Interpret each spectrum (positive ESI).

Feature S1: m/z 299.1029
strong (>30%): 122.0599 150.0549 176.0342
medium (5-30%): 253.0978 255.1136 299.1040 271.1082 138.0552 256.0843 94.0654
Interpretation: Mass differences fit CO2 to 255.1136, CH2O2 to 253.0978. Ion C16H15N2O4+, likely [M+H]+ of C16H14N2O4; structure open. It comes off at 2.6 min.

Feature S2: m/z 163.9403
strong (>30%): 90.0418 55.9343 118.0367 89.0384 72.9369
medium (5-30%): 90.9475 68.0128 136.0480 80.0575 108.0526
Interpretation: Probably not a sample metabolite as such: iron adduct ion, FeC2H4O5+. A better scan would help confirm this. It comes off at 2.6 min.

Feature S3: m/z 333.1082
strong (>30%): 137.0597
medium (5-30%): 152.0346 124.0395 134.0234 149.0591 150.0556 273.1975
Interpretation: Best ion formula, uncertain: C16H17N2O6+. It comes off at 2.6 min.

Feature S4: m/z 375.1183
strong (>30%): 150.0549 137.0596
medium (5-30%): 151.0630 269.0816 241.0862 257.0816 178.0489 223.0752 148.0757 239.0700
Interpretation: By mass alone: 137.0596 C8H9O2+. No confident formula. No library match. It comes off at 2.6 min.

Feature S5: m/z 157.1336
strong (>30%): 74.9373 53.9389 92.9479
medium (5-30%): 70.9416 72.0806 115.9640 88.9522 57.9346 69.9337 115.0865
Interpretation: Best ion formula, uncertain: C8H17N2O+. This spectrum alone may not be enough to confirm it. Some main peaks are unassigned, so the spectrum may be mixed. It comes off at 2.6 min.

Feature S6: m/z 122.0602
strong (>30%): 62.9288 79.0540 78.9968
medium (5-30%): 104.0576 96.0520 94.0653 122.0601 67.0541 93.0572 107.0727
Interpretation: Mass differences fit CO to 94.0653, HNCO to 79.0540. Ion C7H8NO+, likely [M+H]+ of C7H7NO; structure open. It comes off at 2.7 min.

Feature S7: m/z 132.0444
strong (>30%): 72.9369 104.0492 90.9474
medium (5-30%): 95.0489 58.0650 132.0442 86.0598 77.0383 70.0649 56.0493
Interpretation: Mass differences fit CO to 104.0492. Composition C8H6NO+; not identified further. This ion alone may not settle the call. Some main peaks are unassigned, so the spectrum may be mixed. It comes off at 2.8 min.

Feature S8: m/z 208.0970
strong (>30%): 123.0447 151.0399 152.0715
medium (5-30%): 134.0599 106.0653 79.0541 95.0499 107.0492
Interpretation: Best ion formula, uncertain: C11H14NO3+. This ion alone may not settle the call. It comes off at 2.8 min.

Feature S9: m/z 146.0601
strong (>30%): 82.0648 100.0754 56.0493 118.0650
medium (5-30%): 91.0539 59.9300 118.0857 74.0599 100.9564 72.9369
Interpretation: Mass differences fit CO to 118.0650. Composition C9H8NO+; not identified further. May be an in-source fragment. It comes off at 2.9 min.

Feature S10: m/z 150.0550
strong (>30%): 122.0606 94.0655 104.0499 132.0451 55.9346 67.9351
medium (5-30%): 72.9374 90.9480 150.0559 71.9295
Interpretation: Mass differences fit H2O to 132.0451, CO to 122.0606, CH2O2 to 104.0499. Composition C8H8NO2+; not identified further. A better scan would help confirm this. It comes off at 2.9 min.

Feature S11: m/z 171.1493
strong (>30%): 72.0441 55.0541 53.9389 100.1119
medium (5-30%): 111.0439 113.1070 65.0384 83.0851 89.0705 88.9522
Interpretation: Ion C9H19N2O+, likely [M+H]+ of C9H18N2O; structure open. It comes off at 2.9 min.
Possible structures for C9H18N2O [M+H]+ (probability): 0.14 3-Cyclohexyl-1,1-dimethylurea, CN(C)C(=O)NC1CCCCC1 | 0.86 something else

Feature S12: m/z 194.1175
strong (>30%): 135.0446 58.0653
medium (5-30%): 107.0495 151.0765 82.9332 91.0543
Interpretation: Mass differences fit C3H9N to 135.0446. Composition C11H16NO2+; not identified further. A better scan would help confirm this. It comes off at 2.9 min.

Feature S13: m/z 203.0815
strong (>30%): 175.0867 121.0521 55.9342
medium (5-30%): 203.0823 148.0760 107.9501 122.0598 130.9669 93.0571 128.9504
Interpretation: Mass differences fit CO to 175.0867. Best ion formula, uncertain: C11H11N2O2+. It comes off at 2.9 min.

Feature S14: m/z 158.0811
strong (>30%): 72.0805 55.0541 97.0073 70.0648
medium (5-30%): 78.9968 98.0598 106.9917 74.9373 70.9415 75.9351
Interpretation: Mass differences fit C2H4O2 to 98.0598, C3H2O3 to 72.0805. Best ion formula, uncertain: C7H12NO3+. This spectrum alone may not be enough to confirm it. It comes off at 2.9 min.

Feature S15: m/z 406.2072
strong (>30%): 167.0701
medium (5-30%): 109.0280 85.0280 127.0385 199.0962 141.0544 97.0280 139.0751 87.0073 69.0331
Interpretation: Ion C18H32NO9+, likely [M+NH4]+ of C18H28O9; structure open. It comes off at 2.9 min.

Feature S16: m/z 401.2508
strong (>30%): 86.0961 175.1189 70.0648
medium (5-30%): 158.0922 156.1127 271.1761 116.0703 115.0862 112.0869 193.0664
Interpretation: Best ion formula, uncertain: C17H33N6O5+. It comes off at 2.9 min.

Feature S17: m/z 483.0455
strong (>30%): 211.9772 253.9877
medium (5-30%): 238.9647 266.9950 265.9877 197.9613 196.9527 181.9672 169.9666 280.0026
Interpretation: Reads as inorganic or metal-containing ion. It comes off at 3.0 min.

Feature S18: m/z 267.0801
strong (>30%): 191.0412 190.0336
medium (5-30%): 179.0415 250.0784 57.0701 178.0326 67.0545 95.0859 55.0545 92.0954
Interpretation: By mass alone: 95.0859 C7H11+, 67.0545 C5H7+, 57.0701 C4H9+, 55.0545 C4H7+. No confident formula. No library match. It comes off at 3.0 min.

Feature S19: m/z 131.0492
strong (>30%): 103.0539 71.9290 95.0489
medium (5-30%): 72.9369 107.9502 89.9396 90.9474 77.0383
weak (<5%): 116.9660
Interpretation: Mass differences fit CO to 103.0539. Composition C9H7O+; not identified further. It comes off at 3.0 min.

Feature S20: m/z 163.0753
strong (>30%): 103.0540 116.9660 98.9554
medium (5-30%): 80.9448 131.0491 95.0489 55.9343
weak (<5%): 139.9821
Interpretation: Mass differences fit CH4O to 131.0491, C2H4O2 to 103.0540. Composition C10H11O2+; not identified further. Some main peaks are unassigned, so the spectrum may be mixed. It comes off at 3.1 min.

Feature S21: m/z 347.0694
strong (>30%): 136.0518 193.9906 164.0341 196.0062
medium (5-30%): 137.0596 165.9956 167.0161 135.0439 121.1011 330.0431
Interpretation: By mass alone: 137.0596 C8H9O2+, 121.1011 C9H13+. Candidate ion formulas, none certain: C16H15N2O5S+ (score 0.89, explains 97%). The first would be C16H14N2O5S as [M+H]+. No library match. It comes off at 3.1 min.

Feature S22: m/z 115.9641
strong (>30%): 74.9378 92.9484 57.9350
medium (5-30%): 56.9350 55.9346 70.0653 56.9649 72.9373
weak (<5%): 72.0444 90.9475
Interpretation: Probably not a sample metabolite as such: nickel adduct ion, NiC2H4NO+. It comes off at 3.1 min.

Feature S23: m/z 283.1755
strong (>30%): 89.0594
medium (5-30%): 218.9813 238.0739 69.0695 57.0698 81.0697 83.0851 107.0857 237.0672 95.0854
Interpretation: Best ion formula, uncertain: C12H27O7+. This spectrum alone may not be enough to confirm it. It comes off at 3.2 min.
Possible structures for C12H26O7 [M+H]+ (probability): 0.52 Hexaethylene glycol, OCCOCCOCCOCCOCCOCCO | 0.09 COCCOCCOCCOCCOCCOCO | 0.39 something else

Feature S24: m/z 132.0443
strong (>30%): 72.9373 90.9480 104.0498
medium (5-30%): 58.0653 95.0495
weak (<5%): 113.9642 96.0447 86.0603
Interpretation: Mass differences fit CO to 104.0498. Composition C8H6NO+; not identified further. This ion alone may not settle the call. Some main peaks are unassigned, so the spectrum may be mixed. It comes off at 3.2 min.

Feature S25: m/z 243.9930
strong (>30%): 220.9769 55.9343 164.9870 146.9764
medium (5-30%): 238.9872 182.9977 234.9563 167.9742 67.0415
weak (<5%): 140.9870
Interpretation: Reads as inorganic or metal-containing ion. It comes off at 3.2 min.

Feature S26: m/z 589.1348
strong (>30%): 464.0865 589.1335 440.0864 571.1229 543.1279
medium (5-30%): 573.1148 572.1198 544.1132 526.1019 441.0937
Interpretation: Mass differences fit H2O to 571.1229, CH2O2 to 543.1279. Ion C32H21N4O8+, likely [M+H]+ of C32H20N4O8; structure open. It comes off at 3.2 min.

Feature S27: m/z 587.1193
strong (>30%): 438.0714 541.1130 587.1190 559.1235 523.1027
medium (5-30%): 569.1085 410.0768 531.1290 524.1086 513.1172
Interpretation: Mass differences fit H2O to 569.1085, CO to 559.1235, CH2O2 to 541.1130, CH2O2 + H2O to 523.1027. Candidate ion formulas, none certain: C19H27N2O19+ (score 0.68, explains 93%). The first would be C19H26N2O19 as [M+H]+. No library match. It comes off at 3.2 min.

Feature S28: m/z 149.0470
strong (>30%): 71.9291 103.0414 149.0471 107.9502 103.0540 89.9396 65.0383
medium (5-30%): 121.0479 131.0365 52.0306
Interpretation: Mass differences fit H2O to 131.0365, CH2O2 to 103.0414. By mass alone: 103.0540 C8H7+. No confident formula. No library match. It comes off at 3.2 min.

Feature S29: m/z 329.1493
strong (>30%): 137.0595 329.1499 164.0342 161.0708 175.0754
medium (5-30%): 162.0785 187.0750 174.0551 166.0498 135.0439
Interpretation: Ion C18H21N2O4+, likely [M+H]+ of C18H20N2O4; structure open. It comes off at 3.3 min.

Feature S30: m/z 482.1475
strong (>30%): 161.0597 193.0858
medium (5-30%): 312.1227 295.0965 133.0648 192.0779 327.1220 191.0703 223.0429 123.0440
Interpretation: By mass alone: 123.0440 C7H7O2+. No confident formula. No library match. It comes off at 3.3 min.

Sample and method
Organism: Piper
MS platform: Orbitrap ID-X
Preparation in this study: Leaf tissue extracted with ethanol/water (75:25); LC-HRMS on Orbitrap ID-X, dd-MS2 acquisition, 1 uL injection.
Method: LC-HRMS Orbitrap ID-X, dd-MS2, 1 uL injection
Material: leaf
Extract: ethanol/water 75:25
Data set: Piper Plants LC-HRMS Screening
Accession: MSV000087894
